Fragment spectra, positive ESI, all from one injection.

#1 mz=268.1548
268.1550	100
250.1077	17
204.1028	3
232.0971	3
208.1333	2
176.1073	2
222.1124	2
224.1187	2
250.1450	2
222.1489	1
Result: Not annotated. Eluted at 110 s.

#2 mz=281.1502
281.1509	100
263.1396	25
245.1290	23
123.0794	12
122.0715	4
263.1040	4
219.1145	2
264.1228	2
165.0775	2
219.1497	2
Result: Low-mass fragments fit 122.0715 C6H8N3+. Eluted at 112 s.

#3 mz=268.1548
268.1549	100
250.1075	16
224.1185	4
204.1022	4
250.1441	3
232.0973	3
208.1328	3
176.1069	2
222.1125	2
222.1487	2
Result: No annotation. Eluted at 116 s.

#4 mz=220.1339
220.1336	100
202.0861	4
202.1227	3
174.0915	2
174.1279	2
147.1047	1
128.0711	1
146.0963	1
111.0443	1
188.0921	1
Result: Low-mass fragments fit 174.1279 C12H16N+, 146.0963 C10H12N+, 128.0711 C6H10NO2+, 111.0443 C6H7O2+. Eluted at 116 s.

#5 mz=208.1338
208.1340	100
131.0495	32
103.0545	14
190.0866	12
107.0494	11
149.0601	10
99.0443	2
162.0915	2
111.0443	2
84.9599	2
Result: Low-mass fragments fit 111.0443 C6H7O2+, 107.0494 C7H7O+, 103.0545 C8H7+, 99.0443 C5H7O2+. Eluted at 112 s.

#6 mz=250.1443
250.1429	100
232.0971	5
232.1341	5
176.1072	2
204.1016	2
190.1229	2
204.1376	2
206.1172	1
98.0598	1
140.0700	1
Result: Low-mass fragments fit 98.0598 C5H8NO+. Eluted at 113 s.

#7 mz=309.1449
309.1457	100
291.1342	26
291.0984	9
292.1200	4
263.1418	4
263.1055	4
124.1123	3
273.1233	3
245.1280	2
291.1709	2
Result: Low-mass fragments fit 124.1123 C8H14N+. Eluted at 115 s.

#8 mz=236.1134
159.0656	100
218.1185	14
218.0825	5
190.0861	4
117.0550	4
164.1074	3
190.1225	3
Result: Low-mass fragments fit 159.0656 C7H11O4+. Eluted at 116 s.

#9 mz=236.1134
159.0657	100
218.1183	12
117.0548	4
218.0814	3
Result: Low-mass fragments fit 159.0657 C7H11O4+. Eluted at 110 s.

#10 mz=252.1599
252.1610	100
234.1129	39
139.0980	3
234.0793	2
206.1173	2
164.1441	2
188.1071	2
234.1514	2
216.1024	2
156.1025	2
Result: Low-mass fragments fit 164.1441 C11H18N+. Eluted at 111 s.

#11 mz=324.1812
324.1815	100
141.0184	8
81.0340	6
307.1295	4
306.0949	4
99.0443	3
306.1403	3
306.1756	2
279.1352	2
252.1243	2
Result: Low-mass fragments fit 141.0184 C6H5O4+, 99.0443 C5H7O2+, 81.0340 C5H5O+. Eluted at 110 s.

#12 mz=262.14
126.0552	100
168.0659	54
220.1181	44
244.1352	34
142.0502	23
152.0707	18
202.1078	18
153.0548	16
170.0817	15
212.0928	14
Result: Low-mass fragments fit 170.0817 C8H12NO3+, 168.0659 C8H10NO3+, 153.0548 C8H9O3+, 152.0707 C8H10NO2+, 142.0502 C6H8NO3+, 126.0552 C6H8NO2+. Eluted at 117 s.

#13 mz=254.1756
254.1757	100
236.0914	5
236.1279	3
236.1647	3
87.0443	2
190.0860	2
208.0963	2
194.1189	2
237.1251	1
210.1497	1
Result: Low-mass fragments fit 87.0443 C4H7O2+. Eluted at 117 s.

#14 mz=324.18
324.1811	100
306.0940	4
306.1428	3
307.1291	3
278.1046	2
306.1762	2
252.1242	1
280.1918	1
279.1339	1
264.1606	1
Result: No confident match or formula. Eluted at 118 s.

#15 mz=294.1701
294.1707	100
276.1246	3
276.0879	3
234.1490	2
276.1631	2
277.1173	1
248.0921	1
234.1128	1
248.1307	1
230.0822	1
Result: Unknown. Eluted at 114 s.

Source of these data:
Source given for the study: environmental samples
MS platform: Q Exactive
Preparation in this study: Water samples extracted by solid-phase extraction (PPL), analyzed by LC-MS/MS on a Q Exactive, positive-mode data-dependent acquisition.
Setting: coral reef, Moorea
Extract: solid-phase extraction (PPL)
Material: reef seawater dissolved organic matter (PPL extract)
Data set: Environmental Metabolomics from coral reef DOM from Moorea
